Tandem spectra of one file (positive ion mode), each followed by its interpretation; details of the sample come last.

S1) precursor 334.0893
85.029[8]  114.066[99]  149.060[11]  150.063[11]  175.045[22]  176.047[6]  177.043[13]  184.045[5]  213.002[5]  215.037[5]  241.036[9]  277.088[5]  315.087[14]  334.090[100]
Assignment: Tentative composition C11H21KNO8+. Another ion of the same compound would help confirm this. Observed at 0.3 min.

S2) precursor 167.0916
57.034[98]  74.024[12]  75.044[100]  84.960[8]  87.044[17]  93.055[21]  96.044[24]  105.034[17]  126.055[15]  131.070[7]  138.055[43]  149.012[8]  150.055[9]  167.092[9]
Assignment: Tentatively Diglycerol, OCC(O)COCC(O)CO (C6H14O5, [M+H]+). Class: Glycerolipids. (p = 0.69). Observed at 0.3 min.
Fragment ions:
m/z 167.092 C6H15O5+ precursor
m/z 131.070 C6H11O3+
m/z 93.055 C3H9O3+
m/z 87.044 C4H7O2+
m/z 75.044 C3H7O2+
m/z 57.034 C3H5O+
Candidates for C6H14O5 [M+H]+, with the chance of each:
Diglycerol, OCC(O)COCC(O)CO, p=0.69
none of these, p=0.31

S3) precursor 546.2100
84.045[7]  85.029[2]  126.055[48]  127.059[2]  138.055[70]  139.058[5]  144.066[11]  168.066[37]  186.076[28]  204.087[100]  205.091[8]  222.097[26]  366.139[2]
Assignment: By mass alone: 168.066 C8H10NO3+, 144.066 C6H10NO3+, 138.055 C7H8NO2+, 126.055 C6H8NO2+, 84.045 C4H6NO+. Formula: undetermined. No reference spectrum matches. Observed at 0.3 min.

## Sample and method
Species: Homo sapiens
Instrument: Q Exactive
Sample: material: feces; time: day 6; extract: ethanol-water (9:1); method: C18 reverse phase, positive ESI, Q Exactive
MassIVE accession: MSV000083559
